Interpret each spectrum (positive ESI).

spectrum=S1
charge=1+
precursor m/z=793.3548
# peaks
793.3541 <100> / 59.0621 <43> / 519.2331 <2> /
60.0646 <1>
Tentative composition C42H53N2O13+. This ion alone may not settle the call. Observed at 160 s.

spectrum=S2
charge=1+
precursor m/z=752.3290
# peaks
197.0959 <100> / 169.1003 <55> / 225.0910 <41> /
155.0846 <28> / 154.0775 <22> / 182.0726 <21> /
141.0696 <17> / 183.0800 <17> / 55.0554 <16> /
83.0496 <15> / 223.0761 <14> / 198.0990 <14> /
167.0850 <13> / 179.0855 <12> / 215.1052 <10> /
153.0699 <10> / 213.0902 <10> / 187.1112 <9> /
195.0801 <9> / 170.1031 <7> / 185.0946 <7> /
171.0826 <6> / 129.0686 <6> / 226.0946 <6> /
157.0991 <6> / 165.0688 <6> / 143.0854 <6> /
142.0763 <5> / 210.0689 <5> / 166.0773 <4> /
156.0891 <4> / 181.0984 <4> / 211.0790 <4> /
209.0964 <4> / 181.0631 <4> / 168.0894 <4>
C40H50NO13+; most likely C40H46O13 as [M+NH4]+. No structure assigned. A better scan would help confirm this. Observed at 163 s.
Fragment ions: 225.0910 = C15H13O2+; 223.0761 = C15H11O2+; 215.1052 = C14H15O2+; 213.0902 = C14H13O2+; 197.0959 = C14H13O+; 195.0801 = C14H11O+; 187.1112 = C13H15O+; 183.0800 = C13H11O+; 182.0726 = C13H10O+•; 179.0855 = C14H11+; 169.1003 = C13H13+; 167.0850 = C13H11+; 165.0688 = C13H9+; 155.0846 = C12H11+; 154.0775 = C12H10+•; 153.0699 = C12H9+; 143.0854 = C11H11+; 141.0696 = C11H9+; 129.0686 = C10H9+; 83.0496 = C5H7O+; 55.0554 = C4H7+

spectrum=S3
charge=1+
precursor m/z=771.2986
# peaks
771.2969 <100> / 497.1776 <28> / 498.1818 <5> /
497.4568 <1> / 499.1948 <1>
C41H48NaO13+; most likely C41H48O13 as [M+Na]+. No structure assigned. Likely class: Prenol lipids. This ion alone may not settle the call. Observed at 300 s.

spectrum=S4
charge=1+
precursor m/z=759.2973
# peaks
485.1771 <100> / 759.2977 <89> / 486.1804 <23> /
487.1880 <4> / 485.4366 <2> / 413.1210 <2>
Formula candidates: C42H47O13+ 0.28; C40H48NaO13+ 0.16. Observed at 254 s.

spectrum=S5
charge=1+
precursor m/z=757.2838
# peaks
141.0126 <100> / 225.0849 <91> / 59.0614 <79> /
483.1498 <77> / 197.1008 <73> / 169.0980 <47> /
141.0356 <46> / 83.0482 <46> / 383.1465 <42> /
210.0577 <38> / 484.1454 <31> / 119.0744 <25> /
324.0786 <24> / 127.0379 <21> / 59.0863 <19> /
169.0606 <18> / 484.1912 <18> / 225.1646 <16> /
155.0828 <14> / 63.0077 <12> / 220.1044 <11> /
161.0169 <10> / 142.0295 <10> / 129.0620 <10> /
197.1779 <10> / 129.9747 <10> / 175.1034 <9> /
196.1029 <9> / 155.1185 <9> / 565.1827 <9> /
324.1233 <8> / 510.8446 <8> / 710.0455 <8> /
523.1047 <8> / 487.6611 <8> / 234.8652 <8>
C40H46NaO13+; most likely C40H46O13 as [M+Na]+. No structure assigned. This ion alone may not settle the call. Observed at 172 s.
Fragment ions: 565.1827 = C32H30NaO8+; 484.1454 = C27H25NaO7+•; 324.0786 = C22H12O3+•; 225.1646 = C17H21+; 197.1008 = C7H17O6+; 127.0379 = C6H7O3+; 83.0482 = C5H7O+; 63.0077 = CH3O3+; 59.0863 = C4H11+

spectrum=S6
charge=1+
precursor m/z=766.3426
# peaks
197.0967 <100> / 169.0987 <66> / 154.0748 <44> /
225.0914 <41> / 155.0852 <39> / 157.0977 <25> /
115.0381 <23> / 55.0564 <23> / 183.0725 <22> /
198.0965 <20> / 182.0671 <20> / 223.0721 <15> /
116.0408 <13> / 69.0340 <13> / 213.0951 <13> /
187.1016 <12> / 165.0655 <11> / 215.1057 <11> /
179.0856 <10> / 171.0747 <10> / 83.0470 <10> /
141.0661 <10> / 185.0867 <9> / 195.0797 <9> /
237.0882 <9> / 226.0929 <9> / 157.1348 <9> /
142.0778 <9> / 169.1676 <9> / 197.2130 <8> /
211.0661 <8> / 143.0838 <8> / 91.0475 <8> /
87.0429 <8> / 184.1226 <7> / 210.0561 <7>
Ion formula C41H52NO13+; adduct and structure open. Likely class: Prenol lipids. A better scan would help confirm this. Observed at 309 s.
Fragment ions: 225.0914 = C15H13O2+; 215.1057 = C14H15O2+; 210.0561 = C13H8NO2+; 198.0965 = C6H16NO6+; 197.0967 = C14H13O+; 195.0797 = C14H11O+; 182.0671 = C5H12NO6+; 179.0856 = C14H11+; 155.0852 = C12H11+; 115.0381 = C5H7O3+; 87.0429 = C4H7O2+; 69.0340 = C4H5O+

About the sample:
Sample origin: Sarcandra glabra
Instrument: 6520B Q-TOF LC/MS
Preparation in this study: Purified compound standards analysed by LC-MS/MS on an Agilent 6520B Q-TOF in positive ion mode.
Run details: material: lindenane sesquiterpenoid standard, formula C40H46O13; run type: standard
Dataset: Lindenane sesquiterpenoids from Sarcandra glabra
Repository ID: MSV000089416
